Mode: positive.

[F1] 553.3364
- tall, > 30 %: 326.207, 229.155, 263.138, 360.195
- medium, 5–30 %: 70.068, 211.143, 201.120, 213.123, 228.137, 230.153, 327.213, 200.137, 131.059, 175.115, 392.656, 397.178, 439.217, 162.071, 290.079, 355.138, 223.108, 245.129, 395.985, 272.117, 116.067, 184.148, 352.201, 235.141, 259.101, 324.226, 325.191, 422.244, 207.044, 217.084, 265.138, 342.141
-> Tentative composition C26H45N6O7+. It comes off at 162 s.
Peak formulas, by exact mass: 439.217 = C20H31N4O7+ | 397.178 = C16H25N6O6+ | 355.138 = C13H19N6O6+ | 352.201 = C16H26N5O4+ | 342.141 = C13H20N5O6+ | 245.129 = C14H17N2O2+ | 235.141 = C8H19N4O4+ | 230.153 = C15H20NO+ | 229.155 = C11H21N2O3+ | 223.108 = C11H15N2O3+ | 213.123 = C10H17N2O3+ | 211.143 = C11H19N2O2+ | 131.059 = C8H7N2+
Chance of each structure for C26H44N6O7 [M+H]+: CCC(C)C(NC(=O)C(N)CC(N)=O)C(=O)N1CCCC1C(=O)N1CCCC1C(=O)NC(CC(C)C)C(=O)O (0.21) | CCC(C)C(N)C(=O)NC(CC(N)=O)C(=O)N1CCCC1C(=O)NC(CC(C)C)C(=O)N1CCCC1C(=O)O (in silico) (0.03) | other (0.76)

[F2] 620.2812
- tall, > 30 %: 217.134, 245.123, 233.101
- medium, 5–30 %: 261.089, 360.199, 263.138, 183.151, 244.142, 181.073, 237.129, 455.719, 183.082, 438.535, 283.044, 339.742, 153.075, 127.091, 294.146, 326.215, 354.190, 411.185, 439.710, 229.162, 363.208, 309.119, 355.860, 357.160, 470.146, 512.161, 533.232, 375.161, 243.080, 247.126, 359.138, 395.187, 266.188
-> C29H42N5O8S+; most likely C29H41N5O8S as [M+H]+. No structure assigned. Class: Polypeptides. This scan alone may not settle the call. It comes off at 164 s.
Peak formulas, by exact mass: 533.232 = C27H37N2O7S+ (loss of C2H5N3O) | 229.162 = C13H25OS+ | 217.134 = C13H17N2O+ | 183.151 = C10H19N2O+
Chance of each structure for C29H41N5O8S [M+H]+: CSCCC(NC(=O)C(N)CCC(=O)O)C(=O)N1CCCC1C(=O)NC(Cc1ccccc1)C(=O)N1CCCC1C(=O)O (in silico) (0.18) | other (0.82)

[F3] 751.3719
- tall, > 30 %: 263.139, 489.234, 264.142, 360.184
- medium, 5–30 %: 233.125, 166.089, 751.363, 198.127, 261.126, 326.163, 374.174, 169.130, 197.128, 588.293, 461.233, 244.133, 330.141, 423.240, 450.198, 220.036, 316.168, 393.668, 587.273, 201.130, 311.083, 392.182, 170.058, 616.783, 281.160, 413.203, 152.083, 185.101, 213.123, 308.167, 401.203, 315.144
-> [M+H]+ of C38H50N6O10; a weak lead is CC(C)C(NC(=O)C1CCCN1C(=O)C(N)Cc1ccc(O)cc1)C(=O)NC(CCC(=O)O)C(=O)N1CCCC1C(=O)NC(Cc1ccccc1)C(=O)O or something close to it. Class: Carboxylic acids and derivatives. This scan alone may not settle the call. It comes off at 164 s.
Peak formulas, by exact mass: 751.363 = C38H51N6O10+ (precursor) | 263.139 = C14H19N2O3+ | 244.133 = C15H18NO2+ | 233.125 = C8H17N4O4+ | 220.036 = C9H6N3O4+ | 213.123 = C10H17N2O3+ | 198.127 = C14H16N+ | 197.128 = C10H17N2O2+ | 152.083 = C7H10N3O+
Chance of each structure for C38H50N6O10 [M+H]+: CC(C)C(NC(=O)C1CCCN1C(=O)C(N)Cc1ccc(O)cc1)C(=O)NC(CCC(=O)O)C(=O)N1CCCC1C(=O)NC(Cc1ccccc1)C(=O)O (0.67) | other (0.33)

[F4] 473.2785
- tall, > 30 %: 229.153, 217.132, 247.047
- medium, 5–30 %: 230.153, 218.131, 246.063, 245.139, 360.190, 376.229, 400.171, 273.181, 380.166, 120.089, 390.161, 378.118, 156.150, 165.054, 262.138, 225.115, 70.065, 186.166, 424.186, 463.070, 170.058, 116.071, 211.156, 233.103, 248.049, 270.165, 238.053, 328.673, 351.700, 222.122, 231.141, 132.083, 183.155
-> C25H37N4O5+; most likely C25H36N4O5 as [M+H]+. No structure assigned. Class: Polypeptides. This scan alone may not settle the call. It comes off at 166 s.
Peak formulas, by exact mass: 360.190 = C19H26N3O4+ | 273.181 = C13H25N2O4+ | 262.138 = C10H20N3O5+ | 247.047 = C10H7N4O4+ | 233.103 = C11H13N4O2+ | 229.153 = C11H21N2O3+ | 225.115 = C13H13N4+ | 222.122 = C11H16N3O2+ | 211.156 = C10H19N4O+ | 165.054 = C9H9O3+ | 156.150 = C8H18N3+ | 116.071 = C5H10NO2+ | 70.065 = C4H8N+
Chance of each structure for C25H36N4O5 [M+H]+: CCC(C)C(NC(=O)C1CCCN1C(=O)C(Cc1ccccc1)NC(=O)C1CCCN1)C(=O)O (in silico) (0.17) | CC(C)CC(NC(=O)C1CCCN1C(=O)C(Cc1ccccc1)NC(=O)C1CCCN1)C(=O)O (in silico) (0.03) | other (0.80)

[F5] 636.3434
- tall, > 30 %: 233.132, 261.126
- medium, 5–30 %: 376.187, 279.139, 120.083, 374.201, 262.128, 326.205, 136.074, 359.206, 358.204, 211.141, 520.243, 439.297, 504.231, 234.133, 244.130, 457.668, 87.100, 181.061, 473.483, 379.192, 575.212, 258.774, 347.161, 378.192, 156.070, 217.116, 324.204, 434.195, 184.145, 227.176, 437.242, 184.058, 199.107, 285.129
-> C34H46N5O7+; most likely C34H45N5O7 as [M+H]+. No structure assigned. This scan alone may not settle the call. It comes off at 167 s.
Peak formulas, by exact mass: 520.243 = C29H34N3O6+ | 504.231 = C32H30N3O3+ | 379.192 = C24H27O4+ | 285.129 = C21H17O+ | 279.139 = C19H19O2+ | 244.130 = C10H18N3O4+ | 233.132 = C18H17+ | 227.176 = C12H23N2O2+ | 211.141 = C6H19N4O4+ | 199.107 = C9H15N2O3+ | 184.145 = C9H18N3O+ | 181.061 = C8H9N2O3+

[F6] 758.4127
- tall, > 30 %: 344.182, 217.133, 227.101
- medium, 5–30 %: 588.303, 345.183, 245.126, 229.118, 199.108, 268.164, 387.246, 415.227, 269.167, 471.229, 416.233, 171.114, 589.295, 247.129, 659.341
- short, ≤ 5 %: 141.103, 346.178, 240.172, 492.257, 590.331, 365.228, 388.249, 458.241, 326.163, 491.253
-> C37H56N7O10+; most likely C37H55N7O10 as [M+H]+. No structure assigned. Class: Carboxylic acids and derivatives. It comes off at 167 s.
Peak formulas, by exact mass: 659.341 = C32H47N6O9+ (loss of C5H9NO) | 269.167 = C17H21N2O+ | 217.133 = C13H17N2O+ | 199.108 = C9H15N2O3+ | 171.114 = C8H15N2O2+ | 141.103 = C7H13N2O+
Chance of each structure for C37H55N7O10 [M+H]+: CC(NC(=O)C(N)C(C)C)C(=O)N1CCCC1C(=O)NC(Cc1ccccc1)C(=O)N1CCCC1C(=O)NC(CCC(=O)O)C(=O)NC(C(=O)O)C(C)C (in silico) (0.22) | other (0.78)

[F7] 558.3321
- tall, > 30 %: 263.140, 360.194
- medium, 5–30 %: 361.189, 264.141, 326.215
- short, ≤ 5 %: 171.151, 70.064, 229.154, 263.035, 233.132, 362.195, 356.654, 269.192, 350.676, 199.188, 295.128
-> [M+H]+ of C29H43N5O6; probably CC(C)C(N)C(=O)NC(C(=O)N1CCCC1C(=O)N1CCCC1C(=O)NC(Cc1ccccc1)C(=O)O)C(C)C or a near isomer. Class: Polypeptides. It comes off at 166 s.
Peak formulas, by exact mass: 361.189 = C18H25N4O4+ | 360.194 = C19H26N3O4+ | 233.132 = C18H17+ | 229.154 = C11H21N2O3+ | 171.151 = C9H19N2O+ | 70.064 = C4H8N+
Chance of each structure for C29H43N5O6 [M+H]+: CC(C)C(N)C(=O)NC(C(=O)N1CCCC1C(=O)N1CCCC1C(=O)NC(Cc1ccccc1)C(=O)O)C(C)C (0.75) | other (0.25)

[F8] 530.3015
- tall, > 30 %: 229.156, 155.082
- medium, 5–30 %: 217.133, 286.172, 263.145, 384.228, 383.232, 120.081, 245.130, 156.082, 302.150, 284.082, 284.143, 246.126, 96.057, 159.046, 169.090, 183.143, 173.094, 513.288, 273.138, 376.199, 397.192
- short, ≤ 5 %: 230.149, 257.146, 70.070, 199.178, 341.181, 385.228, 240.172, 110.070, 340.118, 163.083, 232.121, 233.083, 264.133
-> [M+H]+ of C27H39N5O6; a weak lead is CCC(C)C(NC(=O)C1CCCN1C(=O)CNC(=O)C1CCCN1C(=O)C(N)Cc1ccccc1)C(=O)O or something close to it. Class: Polypeptides. It comes off at 154 s.
Peak formulas, by exact mass: 397.192 = C26H25N2O2+ | 385.228 = C26H29N2O+ | 376.199 = C18H26N5O4+ | 341.181 = C15H25N4O5+ | 340.118 = C19H18NO5+ | 302.150 = C16H20N3O3+ | 286.172 = C8H24N5O6+ | 284.143 = C21H18N+ | 284.082 = C18H10N3O+ | 273.138 = C19H17N2+ | 263.145 = C19H19O+ | 257.146 = C7H21N4O6+ | 232.121 = C11H14N5O+ | 230.149 = C10H20N3O3+ | 217.133 = C13H17N2O+ | 173.094 = C7H13N2O3+ | 163.083 = C4H11N4O3+ | 155.082 = C7H11N2O2+ | 120.081 = C8H10N+ | 110.070 = C5H8N3+
Chance of each structure for C27H39N5O6 [M+H]+: CCC(C)C(NC(=O)C1CCCN1C(=O)CNC(=O)C1CCCN1C(=O)C(N)Cc1ccccc1)C(=O)O (0.36) | CC(C)CC(NC(=O)C1CCCN1C(=O)CNC(=O)C1CCCN1C(=O)C(N)Cc1ccccc1)C(=O)O (in silico) (0.08) | CCC(C)C(NC(=O)C1CCCN1C(=O)C(Cc1ccccc1)NC(=O)C1CCCN1C(=O)CN)C(=O)O (0.04) | other (0.52)

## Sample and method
Source: Pseudomonas aeruginosa
Mass spectrometer: microTOF LC
Study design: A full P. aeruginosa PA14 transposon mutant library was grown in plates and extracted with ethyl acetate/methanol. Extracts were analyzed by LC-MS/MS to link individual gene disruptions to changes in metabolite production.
Sample: genotype: transposon insertion mutant from library; strain: PA14; extract: ethyl acetate/methanol
Title: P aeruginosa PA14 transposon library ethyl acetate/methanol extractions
